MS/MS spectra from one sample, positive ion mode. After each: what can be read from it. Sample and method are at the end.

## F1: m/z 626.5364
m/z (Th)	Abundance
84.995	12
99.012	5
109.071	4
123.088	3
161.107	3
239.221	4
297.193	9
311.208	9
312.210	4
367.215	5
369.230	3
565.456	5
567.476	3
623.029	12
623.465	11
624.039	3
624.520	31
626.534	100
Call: Fragments with one fitting formula: 161.107 C10H13N2+. Observed at 10.5 min.

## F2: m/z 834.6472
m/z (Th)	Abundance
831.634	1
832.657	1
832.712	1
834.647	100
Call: Tentative composition C47H89NNaO9+. This ion alone may not settle the call. Observed at 11.2 min.

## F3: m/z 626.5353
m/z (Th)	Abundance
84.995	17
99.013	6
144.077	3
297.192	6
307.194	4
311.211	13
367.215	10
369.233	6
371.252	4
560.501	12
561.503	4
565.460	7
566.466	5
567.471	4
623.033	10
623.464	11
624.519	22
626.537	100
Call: Fragments with one fitting formula: 144.077 C5H10N3O2+. Observed at 10.6 min.

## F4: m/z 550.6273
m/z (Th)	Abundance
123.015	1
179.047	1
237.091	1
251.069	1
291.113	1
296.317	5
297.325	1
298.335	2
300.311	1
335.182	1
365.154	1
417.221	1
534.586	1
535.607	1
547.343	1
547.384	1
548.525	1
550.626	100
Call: Unassigned. Observed at 11.9 min.

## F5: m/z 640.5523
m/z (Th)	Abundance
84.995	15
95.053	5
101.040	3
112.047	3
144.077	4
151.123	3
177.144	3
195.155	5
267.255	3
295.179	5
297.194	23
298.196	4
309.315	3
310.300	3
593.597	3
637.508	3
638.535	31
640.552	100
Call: Fragments with one fitting formula: 151.123 C9H15N2+, 144.077 C5H10N3O2+. Observed at 11.1 min.

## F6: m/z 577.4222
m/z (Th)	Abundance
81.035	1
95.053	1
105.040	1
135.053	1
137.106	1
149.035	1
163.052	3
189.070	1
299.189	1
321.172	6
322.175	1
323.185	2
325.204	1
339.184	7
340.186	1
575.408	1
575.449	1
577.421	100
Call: No annotation. Observed at 10.5 min.

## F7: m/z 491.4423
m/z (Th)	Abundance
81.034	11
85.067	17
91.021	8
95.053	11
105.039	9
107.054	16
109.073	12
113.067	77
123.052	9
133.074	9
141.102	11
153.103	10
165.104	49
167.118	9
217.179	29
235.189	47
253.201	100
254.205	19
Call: Fragments with one fitting formula: 167.118 C9H15N2O+, 141.102 C7H13N2O+. Observed at 10.8 min.

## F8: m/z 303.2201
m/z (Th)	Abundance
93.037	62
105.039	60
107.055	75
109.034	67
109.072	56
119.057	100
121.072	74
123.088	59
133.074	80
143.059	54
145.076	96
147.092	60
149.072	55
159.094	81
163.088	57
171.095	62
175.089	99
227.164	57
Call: Unassigned. Observed at 12.5 min.

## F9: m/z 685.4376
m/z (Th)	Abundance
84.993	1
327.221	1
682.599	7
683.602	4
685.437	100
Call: Composition C42H63NaO4P+; not identified further. This ion alone may not settle the call. Observed at 11.1 min.

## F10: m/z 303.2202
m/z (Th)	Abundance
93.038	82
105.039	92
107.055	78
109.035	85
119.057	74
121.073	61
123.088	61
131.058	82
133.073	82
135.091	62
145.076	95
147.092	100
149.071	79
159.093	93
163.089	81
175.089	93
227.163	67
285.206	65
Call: No annotation. Observed at 12.5 min.

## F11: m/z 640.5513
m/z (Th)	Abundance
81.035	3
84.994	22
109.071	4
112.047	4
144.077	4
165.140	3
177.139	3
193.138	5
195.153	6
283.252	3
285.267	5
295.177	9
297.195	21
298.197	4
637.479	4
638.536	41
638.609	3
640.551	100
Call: Fragments with one fitting formula: 144.077 C5H10N3O2+. Observed at 11.0 min.

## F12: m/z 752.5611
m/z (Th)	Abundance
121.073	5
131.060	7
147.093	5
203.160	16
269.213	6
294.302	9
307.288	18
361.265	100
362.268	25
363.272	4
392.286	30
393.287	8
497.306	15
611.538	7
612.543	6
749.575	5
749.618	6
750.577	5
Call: Tentatively the lipid PE O-38:5 (C43H78NO7P, [M+H]+). This scan alone may not settle the call. Observed at 10.8 min.

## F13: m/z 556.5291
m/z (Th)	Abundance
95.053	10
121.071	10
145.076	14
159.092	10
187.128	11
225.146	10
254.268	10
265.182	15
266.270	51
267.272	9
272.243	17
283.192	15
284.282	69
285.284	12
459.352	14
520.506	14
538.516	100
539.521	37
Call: Unknown. Observed at 10.5 min.

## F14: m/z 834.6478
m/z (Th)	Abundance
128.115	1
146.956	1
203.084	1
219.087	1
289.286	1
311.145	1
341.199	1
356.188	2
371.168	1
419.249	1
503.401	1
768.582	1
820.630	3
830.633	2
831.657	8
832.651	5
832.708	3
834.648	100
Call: Tentative composition C47H89NNaO9+. This ion alone may not settle the call. Observed at 11.3 min.

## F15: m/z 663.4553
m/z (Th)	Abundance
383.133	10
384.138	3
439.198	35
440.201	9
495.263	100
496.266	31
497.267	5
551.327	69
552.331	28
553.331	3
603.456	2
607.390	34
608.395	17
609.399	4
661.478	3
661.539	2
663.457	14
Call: Tentative composition C42H64O4P+. This spectrum alone may not be enough to confirm it. Observed at 11.0 min.

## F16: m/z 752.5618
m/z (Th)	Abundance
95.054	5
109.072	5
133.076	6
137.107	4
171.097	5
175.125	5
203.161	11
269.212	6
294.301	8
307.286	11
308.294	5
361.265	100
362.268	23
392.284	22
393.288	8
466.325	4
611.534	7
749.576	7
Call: Tentative composition C43H79NO7P+. This scan alone may not settle the call. Observed at 10.7 min.
Peaks:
  308.294 = C20H38NO+
  269.212 = C16H29O3+

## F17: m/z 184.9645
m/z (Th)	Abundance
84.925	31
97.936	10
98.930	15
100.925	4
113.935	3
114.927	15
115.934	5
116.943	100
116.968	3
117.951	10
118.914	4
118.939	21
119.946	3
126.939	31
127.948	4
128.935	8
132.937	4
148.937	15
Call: Reads as inorganic or metal-containing ion. Observed at 12.3 min.

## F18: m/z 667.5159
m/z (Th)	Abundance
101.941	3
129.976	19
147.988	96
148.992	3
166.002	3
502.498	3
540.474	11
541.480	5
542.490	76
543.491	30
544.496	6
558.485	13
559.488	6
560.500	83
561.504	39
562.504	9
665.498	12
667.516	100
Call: Tentative formulas, best first: C36H73N2NaO5P+ (69% of fragment height). Observed at 12.2 min.

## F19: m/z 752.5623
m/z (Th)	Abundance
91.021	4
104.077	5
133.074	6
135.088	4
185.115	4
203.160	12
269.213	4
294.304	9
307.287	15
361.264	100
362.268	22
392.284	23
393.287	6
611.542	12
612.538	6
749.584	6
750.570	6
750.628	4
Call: Tentative composition C43H79NO7P+. This scan alone may not settle the call. Observed at 10.8 min.

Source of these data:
Organism or sample type: Lobophytum sp.
Mass spectrometer: maXis
Study design: Extracts of soft corals of the genus Lobophytum collected at Sabang Island were profiled by LC-MS/MS for diterpenes (cembranoids) and analysed by molecular networking.
Material: soft coral extract
Study: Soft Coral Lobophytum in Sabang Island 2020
